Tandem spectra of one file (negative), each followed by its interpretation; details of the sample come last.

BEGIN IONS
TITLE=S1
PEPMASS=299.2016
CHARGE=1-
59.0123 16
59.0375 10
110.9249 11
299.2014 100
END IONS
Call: Tentative composition C20H27O2-. Retention time: 144 s. CE 32.5.

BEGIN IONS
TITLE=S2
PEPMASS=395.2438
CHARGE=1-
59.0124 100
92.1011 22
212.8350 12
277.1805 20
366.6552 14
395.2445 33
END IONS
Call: Likely formula C22H36O6 ([M-H]-, ion C22H35O6-). Retention time: 147 s. CE 32.5.

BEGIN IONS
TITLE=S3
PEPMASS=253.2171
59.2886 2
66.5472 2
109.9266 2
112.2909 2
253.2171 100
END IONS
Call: Ion formula C16H29O2-; adduct and structure open. A better scan would help confirm this. Retention time: 149 s. CE 32.5.

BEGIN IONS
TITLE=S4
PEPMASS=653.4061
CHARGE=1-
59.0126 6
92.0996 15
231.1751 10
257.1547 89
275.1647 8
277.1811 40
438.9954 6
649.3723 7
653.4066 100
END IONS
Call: Likely formula C39H58O8 ([M-H]-, ion C39H57O8-). Estimated probability 0.80. Retention time: 155 s. CE 32.5.
Peaks: 653.4066 = C39H57O8- precursor; 277.1811 = C17H25O3-; 275.1647 = C17H23O3-; 257.1547 = C17H21O2-; 231.1751 = C16H23O-
Possible structures for C39H58O8 [M-H]- (probability): CC(C)(C)c1cc(C=CC(=O)OCC(CO)(CO)COC(=O)CCc2cc(C(C)(C)C)c(O)c(C(C)(C)C)c2)cc(C(C)(C)C)c1O (in silico) (0.21); not listed (0.79)

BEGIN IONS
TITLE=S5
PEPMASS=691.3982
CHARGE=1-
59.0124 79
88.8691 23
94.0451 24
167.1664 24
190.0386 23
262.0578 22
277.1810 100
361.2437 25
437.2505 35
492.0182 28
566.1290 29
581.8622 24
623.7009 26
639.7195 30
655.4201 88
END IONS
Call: Tentative composition C39H60ClO8-. A better scan would help confirm this. Retention time: 157 s. CE 32.5.

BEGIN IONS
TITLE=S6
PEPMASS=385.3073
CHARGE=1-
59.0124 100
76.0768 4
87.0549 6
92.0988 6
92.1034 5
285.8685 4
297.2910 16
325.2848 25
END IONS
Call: Tentative composition C21H41N2O4-. Retention time: 153 s. CE 32.5.

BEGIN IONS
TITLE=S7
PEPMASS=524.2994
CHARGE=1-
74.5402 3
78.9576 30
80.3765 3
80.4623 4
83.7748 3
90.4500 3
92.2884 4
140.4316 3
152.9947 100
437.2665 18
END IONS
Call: Probably LPS 18:0, C24H48NO9P, as [M-H]-. Estimated probability 0.86. Retention time: 144 s. CE 32.5.
Peaks: 437.2665 = C21H42O7P- loss of C3H5NO2; 152.9947 = C3H6O5P-

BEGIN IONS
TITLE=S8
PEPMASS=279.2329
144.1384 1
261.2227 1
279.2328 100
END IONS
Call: Ion formula C18H31O2-; adduct and structure open. A better scan would help confirm this. Retention time: 154 s. CE 32.5.

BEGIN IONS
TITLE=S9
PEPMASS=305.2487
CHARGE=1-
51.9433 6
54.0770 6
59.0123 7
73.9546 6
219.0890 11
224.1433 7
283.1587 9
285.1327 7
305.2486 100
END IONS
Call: Tentative composition C20H33O2-. A better scan would help confirm this. Retention time: 160 s. CE 32.5.

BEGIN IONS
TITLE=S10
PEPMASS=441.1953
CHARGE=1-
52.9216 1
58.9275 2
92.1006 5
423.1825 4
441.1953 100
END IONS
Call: Tentative composition C23H26FN4O4-. Retention time: 148 s. CE 32.5.

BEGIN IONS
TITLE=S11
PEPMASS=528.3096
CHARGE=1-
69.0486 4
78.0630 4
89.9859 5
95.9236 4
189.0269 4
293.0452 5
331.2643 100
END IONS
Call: Probably LPE 22:4, C27H48NO7P, as [M-H]-. Estimated probability 0.72. Retention time: 146 s. CE 32.5.
Peaks: 331.2643 = C22H35O2-

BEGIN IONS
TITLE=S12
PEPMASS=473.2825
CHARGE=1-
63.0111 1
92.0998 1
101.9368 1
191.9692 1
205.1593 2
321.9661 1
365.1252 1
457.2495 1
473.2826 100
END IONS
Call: Tentative composition C28H42O4P-. A better scan would help confirm this. Retention time: 144 s. CE 32.5.

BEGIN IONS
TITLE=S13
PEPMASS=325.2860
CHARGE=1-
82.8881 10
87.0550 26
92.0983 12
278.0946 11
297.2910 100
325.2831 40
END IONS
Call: Mass differences fit CO to 297.2910. Tentative formulas, best first: C19H37N2O2- (40% of fragment height). Retention time: 153 s. CE 32.5.

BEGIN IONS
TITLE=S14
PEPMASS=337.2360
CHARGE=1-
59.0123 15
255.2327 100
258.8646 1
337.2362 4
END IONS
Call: Tentative composition C18H34NaO4-. This ion alone may not settle the call. Estimated probability 0.83. Retention time: 161 s. CE 32.5.
Peaks: 337.2362 = C18H34NaO4- precursor; 255.2327 = C16H31O2- loss of C2H3NaO2

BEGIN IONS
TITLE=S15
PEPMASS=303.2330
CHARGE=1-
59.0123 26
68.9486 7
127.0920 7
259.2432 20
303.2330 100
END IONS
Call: Ion formula C20H31O2-; adduct and structure open. Possibly formed in the source. Retention time: 153 s. CE 32.5.

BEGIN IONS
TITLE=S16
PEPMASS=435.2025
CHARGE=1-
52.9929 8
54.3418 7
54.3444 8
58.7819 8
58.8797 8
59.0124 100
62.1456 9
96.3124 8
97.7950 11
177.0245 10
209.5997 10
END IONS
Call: Tentative composition C23H31O8-. Retention time: 147 s. CE 32.5.

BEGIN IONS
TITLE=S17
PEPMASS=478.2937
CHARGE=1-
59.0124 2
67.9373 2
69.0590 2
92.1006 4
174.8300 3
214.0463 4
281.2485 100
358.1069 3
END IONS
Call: Likely formula C23H46NO7P ([M-H]-, ion C23H45NO7P-). Likely class: Glycerophospholipids. Estimated probability 0.81. Retention time: 145 s. CE 32.5.
Peaks: 281.2485 = C18H33O2-

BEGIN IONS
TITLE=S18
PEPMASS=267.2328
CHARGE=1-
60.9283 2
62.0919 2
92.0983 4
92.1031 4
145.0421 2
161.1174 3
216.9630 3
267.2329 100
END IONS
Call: Tentative composition C17H31O2-. A better scan would help confirm this. Retention time: 158 s. CE 32.5.

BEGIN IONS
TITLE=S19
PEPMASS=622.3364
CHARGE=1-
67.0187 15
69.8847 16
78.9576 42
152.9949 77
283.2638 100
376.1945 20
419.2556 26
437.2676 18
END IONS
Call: A weak lead: PS 23:1;O, C29H54NO11P, [M-H]-. Estimated probability 0.90. Retention time: 145 s. CE 32.5.
Peaks: 437.2676 = C28H37O4-; 419.2556 = C21H40O6P-; 283.2638 = C18H35O2-; 152.9949 = C3H6O5P-; 67.0187 = C4H3O-

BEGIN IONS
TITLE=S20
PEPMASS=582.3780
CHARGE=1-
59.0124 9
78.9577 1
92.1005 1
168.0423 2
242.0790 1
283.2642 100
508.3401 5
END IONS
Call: Probably LPC 18:0, C26H54NO7P, as [M+CH3COO]-. Estimated probability 0.76. Retention time: 153 s. CE 32.5.
Peaks: 508.3401 = C25H51NO7P- loss of C3H6O2; 283.2642 = C18H35O2-

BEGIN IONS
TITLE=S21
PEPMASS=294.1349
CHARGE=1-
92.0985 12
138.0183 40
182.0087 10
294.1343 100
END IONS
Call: Tentative composition C15H20NO5-. A better scan would help confirm this. Retention time: 153 s. CE 32.5.

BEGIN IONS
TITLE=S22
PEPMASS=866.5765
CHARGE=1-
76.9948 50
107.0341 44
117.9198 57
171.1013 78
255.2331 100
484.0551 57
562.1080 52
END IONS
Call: A weak lead: PC 34:1;O3, C42H82NO11P, [M+CH3COO]-. A better scan would help confirm this. Estimated probability 0.66. Retention time: 157 s. CE 32.5.
Peaks: 255.2331 = C16H31O2-; 171.1013 = C9H15O3-; 107.0341 = C3H7O4-

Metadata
Organism: Homo sapiens
Acquired on: Thermo Q Exactive Orbitrap
Sample: method: lipidomics, negative mode; extract: MeOH:MeCN:H2O (5:3:2); material: cultured CD34+-derived reticulocytes
Data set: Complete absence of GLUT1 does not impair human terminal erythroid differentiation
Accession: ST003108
